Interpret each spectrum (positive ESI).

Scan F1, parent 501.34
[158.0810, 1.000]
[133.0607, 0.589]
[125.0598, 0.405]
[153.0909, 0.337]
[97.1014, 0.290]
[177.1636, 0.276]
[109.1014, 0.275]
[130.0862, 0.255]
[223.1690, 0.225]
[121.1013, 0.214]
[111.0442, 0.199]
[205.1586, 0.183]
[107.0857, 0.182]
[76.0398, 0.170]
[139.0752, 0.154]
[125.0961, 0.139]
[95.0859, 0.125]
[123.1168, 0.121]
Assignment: Small ions: 125.0961 C8H13O+, 125.0598 C7H9O2+, 111.0442 C6H7O2+, 109.1014 C8H13+, 107.0857 C8H11+, 97.1014 C7H13+, 95.0859 C7H11+, 76.0398 C2H6NO2+. Formula: undetermined. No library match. It comes off at 245 s.

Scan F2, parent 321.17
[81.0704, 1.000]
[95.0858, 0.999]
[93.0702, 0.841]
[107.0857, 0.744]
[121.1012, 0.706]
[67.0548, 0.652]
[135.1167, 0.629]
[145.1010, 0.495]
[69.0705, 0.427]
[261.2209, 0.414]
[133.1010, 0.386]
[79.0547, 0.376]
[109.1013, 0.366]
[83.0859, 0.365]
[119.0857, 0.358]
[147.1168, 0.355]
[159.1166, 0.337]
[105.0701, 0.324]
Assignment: Small ions: 159.1166 C12H15+, 145.1010 C11H13+, 119.0857 C9H11+, 109.1013 C8H13+, 107.0857 C8H11+, 105.0701 C8H9+, 95.0858 C7H11+, 93.0702 C7H9+, 83.0859 C6H11+, 81.0704 C6H9+, 79.0547 C6H7+, 69.0705 C5H9+, 67.0548 C5H7+. Formula: undetermined. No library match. It comes off at 266 s.

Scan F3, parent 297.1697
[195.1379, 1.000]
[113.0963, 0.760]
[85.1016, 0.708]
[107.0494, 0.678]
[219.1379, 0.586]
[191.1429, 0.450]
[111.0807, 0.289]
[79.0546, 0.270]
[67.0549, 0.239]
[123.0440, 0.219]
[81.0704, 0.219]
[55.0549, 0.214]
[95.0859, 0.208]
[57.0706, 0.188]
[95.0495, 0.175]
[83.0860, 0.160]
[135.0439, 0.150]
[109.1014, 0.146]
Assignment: Small ions: 123.0440 C7H7O2+, 113.0963 C7H13O+, 111.0807 C7H11O+, 109.1014 C8H13+, 107.0494 C7H7O+, 95.0859 C7H11+, 95.0495 C6H7O+, 85.1016 C6H13+, 83.0860 C6H11+, 81.0704 C6H9+, 79.0546 C6H7+, 67.0549 C5H7+, 57.0706 C4H9+, 55.0549 C4H7+. Formula: undetermined. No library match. It comes off at 279 s.

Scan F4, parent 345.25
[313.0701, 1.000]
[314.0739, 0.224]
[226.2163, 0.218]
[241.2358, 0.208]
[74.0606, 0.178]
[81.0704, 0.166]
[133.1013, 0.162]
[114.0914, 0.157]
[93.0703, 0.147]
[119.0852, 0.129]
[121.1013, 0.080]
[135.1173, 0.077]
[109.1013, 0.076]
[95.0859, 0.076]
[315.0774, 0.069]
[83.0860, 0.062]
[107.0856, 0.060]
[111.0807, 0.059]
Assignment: Small ions: 119.0852 C9H11+, 114.0914 C6H12NO+, 111.0807 C7H11O+, 109.1013 C8H13+, 107.0856 C8H11+, 95.0859 C7H11+, 93.0703 C7H9+, 83.0860 C6H11+, 81.0704 C6H9+, 74.0606 C3H8NO+. Formula: undetermined. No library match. It comes off at 249 s.

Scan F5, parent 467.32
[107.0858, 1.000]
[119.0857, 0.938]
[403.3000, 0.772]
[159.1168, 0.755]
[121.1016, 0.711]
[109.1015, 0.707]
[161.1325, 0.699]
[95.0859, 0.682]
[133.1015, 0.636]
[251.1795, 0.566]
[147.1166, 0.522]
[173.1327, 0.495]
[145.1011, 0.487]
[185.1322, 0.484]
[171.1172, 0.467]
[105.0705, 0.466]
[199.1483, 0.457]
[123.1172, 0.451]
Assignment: Small ions: 173.1327 C13H17+, 171.1172 C13H15+, 161.1325 C12H17+, 159.1168 C12H15+, 145.1011 C11H13+, 119.0857 C9H11+, 109.1015 C8H13+, 107.0858 C8H11+, 105.0705 C8H9+, 95.0859 C7H11+. Formula: undetermined. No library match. It comes off at 314 s.

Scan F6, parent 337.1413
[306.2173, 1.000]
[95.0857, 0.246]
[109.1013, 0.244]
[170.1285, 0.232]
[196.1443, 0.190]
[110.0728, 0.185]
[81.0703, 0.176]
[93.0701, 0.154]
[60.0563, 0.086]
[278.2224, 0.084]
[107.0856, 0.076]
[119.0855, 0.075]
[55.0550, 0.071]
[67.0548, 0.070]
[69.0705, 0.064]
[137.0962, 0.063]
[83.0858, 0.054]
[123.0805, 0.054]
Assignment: Small ions: 170.1285 C8H16N3O+, 137.0962 C9H13O+, 123.0805 C8H11O+, 119.0855 C9H11+, 109.1013 C8H13+, 107.0856 C8H11+, 95.0857 C7H11+, 93.0701 C7H9+, 83.0858 C6H11+, 81.0703 C6H9+, 69.0705 C5H9+, 67.0548 C5H7+, 55.0550 C4H7+. Formula: undetermined. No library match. It comes off at 264 s.

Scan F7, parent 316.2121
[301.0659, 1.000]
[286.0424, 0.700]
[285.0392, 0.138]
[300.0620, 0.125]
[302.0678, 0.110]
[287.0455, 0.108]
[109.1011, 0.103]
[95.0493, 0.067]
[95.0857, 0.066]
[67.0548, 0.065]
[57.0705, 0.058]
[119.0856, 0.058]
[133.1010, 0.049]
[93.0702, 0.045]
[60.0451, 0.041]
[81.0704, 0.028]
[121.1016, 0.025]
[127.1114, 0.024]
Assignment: Small ions: 109.1011 C8H13+, 95.0857 C7H11+, 95.0493 C6H7O+, 67.0548 C5H7+, 57.0705 C4H9+. Formula: undetermined. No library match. It comes off at 264 s.

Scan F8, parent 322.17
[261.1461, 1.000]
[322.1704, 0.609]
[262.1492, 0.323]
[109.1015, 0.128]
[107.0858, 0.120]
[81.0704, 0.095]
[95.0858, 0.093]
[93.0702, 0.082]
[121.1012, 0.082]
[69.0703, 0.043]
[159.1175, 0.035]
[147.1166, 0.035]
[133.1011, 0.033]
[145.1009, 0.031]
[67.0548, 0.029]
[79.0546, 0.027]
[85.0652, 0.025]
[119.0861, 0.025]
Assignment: Ion formula probably C16H26NaO5+. What was isolated is the M+1 isotope of that ion. It comes off at 264 s.

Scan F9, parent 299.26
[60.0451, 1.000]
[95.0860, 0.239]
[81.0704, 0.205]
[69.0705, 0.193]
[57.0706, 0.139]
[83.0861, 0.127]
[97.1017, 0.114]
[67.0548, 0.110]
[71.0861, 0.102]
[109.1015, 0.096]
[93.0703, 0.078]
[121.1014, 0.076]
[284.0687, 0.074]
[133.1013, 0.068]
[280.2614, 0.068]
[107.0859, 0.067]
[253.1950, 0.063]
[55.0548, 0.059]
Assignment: Small ions: 109.1015 C8H13+, 97.1017 C7H13+, 95.0860 C7H11+, 93.0703 C7H9+, 83.0861 C6H11+, 81.0704 C6H9+, 71.0861 C5H11+, 69.0705 C5H9+, 67.0548 C5H7+, 60.0451 C2H6NO+, 57.0706 C4H9+, 55.0548 C4H7+. Formula: undetermined. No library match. It comes off at 314 s.

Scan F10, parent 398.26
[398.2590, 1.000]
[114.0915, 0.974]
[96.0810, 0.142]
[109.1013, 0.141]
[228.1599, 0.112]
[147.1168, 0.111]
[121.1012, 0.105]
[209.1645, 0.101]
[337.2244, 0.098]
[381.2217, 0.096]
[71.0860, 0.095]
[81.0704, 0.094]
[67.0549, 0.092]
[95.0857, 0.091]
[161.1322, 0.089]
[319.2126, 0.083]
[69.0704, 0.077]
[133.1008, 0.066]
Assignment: Small ions: 161.1322 C12H17+, 114.0915 C6H12NO+, 109.1013 C8H13+, 96.0810 C6H10N+, 95.0857 C7H11+, 81.0704 C6H9+, 71.0860 C5H11+, 69.0704 C5H9+, 67.0549 C5H7+. Formula: undetermined. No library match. It comes off at 267 s.

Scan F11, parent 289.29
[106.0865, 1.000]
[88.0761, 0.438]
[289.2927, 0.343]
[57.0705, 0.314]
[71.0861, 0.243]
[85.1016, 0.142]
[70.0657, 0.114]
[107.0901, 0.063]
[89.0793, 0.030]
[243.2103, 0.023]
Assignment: Small ions: 88.0761 C4H10NO+, 85.1016 C6H13+, 71.0861 C5H11+, 70.0657 C4H8N+, 57.0705 C4H9+. Formula: undetermined. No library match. It comes off at 265 s.

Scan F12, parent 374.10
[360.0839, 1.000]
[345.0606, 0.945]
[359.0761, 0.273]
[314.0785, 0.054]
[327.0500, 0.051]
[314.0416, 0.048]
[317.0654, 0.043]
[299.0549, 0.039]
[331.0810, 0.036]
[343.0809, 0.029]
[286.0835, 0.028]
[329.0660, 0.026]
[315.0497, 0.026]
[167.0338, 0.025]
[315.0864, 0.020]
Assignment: Formula: undetermined. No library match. It comes off at 278 s.

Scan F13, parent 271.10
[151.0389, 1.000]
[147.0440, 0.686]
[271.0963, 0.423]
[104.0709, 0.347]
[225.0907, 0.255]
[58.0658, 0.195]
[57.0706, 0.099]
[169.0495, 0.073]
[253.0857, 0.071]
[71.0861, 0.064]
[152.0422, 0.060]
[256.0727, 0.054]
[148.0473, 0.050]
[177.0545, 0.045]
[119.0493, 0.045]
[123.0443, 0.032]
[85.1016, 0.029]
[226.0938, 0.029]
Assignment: Small ions: 104.0709 C4H10NO2+, 71.0861 C5H11+, 58.0658 C3H8N+, 57.0706 C4H9+. Formula: undetermined. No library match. It comes off at 273 s.

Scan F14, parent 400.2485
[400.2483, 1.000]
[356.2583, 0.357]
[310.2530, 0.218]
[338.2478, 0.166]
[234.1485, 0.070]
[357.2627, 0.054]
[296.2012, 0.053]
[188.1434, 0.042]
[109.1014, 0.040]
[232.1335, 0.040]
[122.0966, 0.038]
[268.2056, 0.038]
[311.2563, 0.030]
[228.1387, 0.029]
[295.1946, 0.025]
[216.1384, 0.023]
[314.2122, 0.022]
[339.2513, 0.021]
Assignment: Small ions: 122.0966 C8H12N+, 109.1014 C8H13+. Formula: undetermined. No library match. It comes off at 246 s.

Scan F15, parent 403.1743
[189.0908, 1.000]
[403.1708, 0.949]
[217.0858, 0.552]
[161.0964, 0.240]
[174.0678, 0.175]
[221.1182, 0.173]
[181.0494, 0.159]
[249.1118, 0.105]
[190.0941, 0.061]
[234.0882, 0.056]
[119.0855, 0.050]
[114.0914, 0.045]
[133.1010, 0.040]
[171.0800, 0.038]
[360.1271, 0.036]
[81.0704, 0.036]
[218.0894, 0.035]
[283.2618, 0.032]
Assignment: Small ions: 119.0855 C9H11+. Formula: undetermined. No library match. It comes off at 240 s.

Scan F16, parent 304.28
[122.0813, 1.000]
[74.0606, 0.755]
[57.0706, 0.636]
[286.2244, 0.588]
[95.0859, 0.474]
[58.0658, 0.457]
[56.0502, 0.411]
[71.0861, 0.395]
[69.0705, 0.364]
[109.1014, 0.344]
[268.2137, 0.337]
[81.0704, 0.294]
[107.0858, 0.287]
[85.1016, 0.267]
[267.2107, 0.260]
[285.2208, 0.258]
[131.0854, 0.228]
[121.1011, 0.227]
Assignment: Small ions: 95.0859 C7H11+, 85.1016 C6H13+, 81.0704 C6H9+, 74.0606 C3H8NO+, 71.0861 C5H11+, 69.0705 C5H9+, 58.0658 C3H8N+, 57.0706 C4H9+, 56.0502 C3H6N+. Formula: undetermined. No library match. It comes off at 281 s.

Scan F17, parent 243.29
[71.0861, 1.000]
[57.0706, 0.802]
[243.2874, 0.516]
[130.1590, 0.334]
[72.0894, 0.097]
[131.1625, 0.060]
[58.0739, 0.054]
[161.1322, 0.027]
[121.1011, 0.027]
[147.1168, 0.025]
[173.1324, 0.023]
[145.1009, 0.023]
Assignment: Formula: undetermined. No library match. It comes off at 272 s.

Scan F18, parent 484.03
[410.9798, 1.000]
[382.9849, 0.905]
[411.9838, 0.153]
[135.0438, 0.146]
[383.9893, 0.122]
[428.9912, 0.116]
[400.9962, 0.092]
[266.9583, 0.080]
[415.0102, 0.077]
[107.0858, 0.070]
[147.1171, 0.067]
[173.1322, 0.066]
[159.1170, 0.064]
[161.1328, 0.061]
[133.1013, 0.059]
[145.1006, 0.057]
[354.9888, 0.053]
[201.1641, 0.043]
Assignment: Small ions: 173.1322 C13H17+, 161.1328 C12H17+, 159.1170 C12H15+, 107.0858 C8H11+. Formula: undetermined. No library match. It comes off at 246 s.

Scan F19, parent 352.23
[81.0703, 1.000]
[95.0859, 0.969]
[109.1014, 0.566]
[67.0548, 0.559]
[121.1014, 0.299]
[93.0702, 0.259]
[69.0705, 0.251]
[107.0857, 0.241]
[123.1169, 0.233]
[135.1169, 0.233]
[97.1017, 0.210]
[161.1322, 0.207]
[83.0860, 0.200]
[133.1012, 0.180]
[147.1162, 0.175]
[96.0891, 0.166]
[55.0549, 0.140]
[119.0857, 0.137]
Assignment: Small ions: 161.1322 C12H17+, 119.0857 C9H11+, 109.1014 C8H13+, 107.0857 C8H11+, 97.1017 C7H13+, 95.0859 C7H11+, 93.0702 C7H9+, 83.0860 C6H11+, 81.0703 C6H9+, 69.0705 C5H9+, 67.0548 C5H7+, 55.0549 C4H7+. Formula: undetermined. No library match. It comes off at 272 s.

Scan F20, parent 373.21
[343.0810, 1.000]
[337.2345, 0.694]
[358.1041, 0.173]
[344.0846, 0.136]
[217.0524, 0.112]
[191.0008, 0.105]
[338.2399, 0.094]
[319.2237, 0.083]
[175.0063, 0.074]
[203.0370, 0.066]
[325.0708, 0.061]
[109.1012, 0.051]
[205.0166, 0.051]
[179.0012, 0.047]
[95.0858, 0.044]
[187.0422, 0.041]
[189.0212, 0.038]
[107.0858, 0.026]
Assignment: Small ions: 109.1012 C8H13+. Formula: undetermined. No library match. It comes off at 271 s.

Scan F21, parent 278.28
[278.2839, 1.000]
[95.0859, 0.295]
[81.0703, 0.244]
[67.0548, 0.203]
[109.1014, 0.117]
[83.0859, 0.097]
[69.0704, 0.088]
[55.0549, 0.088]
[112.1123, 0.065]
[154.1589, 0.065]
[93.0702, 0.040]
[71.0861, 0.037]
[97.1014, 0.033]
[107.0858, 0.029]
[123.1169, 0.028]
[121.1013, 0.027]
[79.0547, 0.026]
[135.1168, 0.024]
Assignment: Small ions: 71.0861 C5H11+, 69.0704 C5H9+, 67.0548 C5H7+, 55.0549 C4H7+. Formula: undetermined. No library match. It comes off at 285 s.

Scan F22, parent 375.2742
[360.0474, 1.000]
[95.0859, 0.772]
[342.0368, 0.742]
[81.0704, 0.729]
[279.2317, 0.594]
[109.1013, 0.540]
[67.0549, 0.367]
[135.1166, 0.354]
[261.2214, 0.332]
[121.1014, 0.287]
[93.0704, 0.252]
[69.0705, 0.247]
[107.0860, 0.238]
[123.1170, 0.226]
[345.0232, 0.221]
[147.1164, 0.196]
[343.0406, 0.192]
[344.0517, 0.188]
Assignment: Small ions: 109.1013 C8H13+, 107.0860 C8H11+, 95.0859 C7H11+, 93.0704 C7H9+, 81.0704 C6H9+, 69.0705 C5H9+, 67.0549 C5H7+. Formula: undetermined. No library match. It comes off at 266 s.

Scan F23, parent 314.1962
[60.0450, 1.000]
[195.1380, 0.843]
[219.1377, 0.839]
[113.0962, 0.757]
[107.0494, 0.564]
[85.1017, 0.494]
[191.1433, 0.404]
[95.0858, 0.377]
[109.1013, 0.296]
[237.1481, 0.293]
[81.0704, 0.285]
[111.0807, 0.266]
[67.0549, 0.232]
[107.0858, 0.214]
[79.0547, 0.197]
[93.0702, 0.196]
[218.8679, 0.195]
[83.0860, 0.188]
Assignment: Small ions: 113.0962 C7H13O+, 111.0807 C7H11O+, 109.1013 C8H13+, 107.0858 C8H11+, 107.0494 C7H7O+, 95.0858 C7H11+, 93.0702 C7H9+, 85.1017 C6H13+, 83.0860 C6H11+, 81.0704 C6H9+, 79.0547 C6H7+, 67.0549 C5H7+, 60.0450 C2H6NO+. Formula: undetermined. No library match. It comes off at 279 s.

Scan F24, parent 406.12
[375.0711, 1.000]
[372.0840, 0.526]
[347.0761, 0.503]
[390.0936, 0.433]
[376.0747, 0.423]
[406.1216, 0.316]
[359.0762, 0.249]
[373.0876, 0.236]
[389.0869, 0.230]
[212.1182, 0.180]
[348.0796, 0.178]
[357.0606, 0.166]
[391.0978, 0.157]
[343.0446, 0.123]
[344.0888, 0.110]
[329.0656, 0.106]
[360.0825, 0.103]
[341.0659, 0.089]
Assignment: [M+H]+ of C20H20O9; a weak lead is COc1cc(-c2oc3cc(O)c(OC)c(O)c3c(=O)c2OC)cc(OC)c1OC or something close to it. What was isolated is the M+1 isotope of that ion. It comes off at 259 s.

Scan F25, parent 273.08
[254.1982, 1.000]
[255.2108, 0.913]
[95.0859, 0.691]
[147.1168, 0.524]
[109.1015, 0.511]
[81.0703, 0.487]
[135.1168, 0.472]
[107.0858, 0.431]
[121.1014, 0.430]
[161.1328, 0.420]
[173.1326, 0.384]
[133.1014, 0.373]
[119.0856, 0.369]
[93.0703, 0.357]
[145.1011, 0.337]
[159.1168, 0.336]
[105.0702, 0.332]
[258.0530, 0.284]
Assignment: Small ions: 145.1011 C11H13+, 119.0856 C9H11+, 109.1015 C8H13+, 107.0858 C8H11+, 105.0702 C8H9+, 95.0859 C7H11+, 93.0703 C7H9+, 81.0703 C6H9+. Formula: undetermined. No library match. It comes off at 293 s.

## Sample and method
Species: Euphorbiaceae
Acquired on: Q-Exactive Plus
Preparation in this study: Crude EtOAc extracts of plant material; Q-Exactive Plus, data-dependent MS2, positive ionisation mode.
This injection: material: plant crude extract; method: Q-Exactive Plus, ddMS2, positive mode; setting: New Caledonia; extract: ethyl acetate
Data set: New Caledonian Euphorbiaceae part1
MassIVE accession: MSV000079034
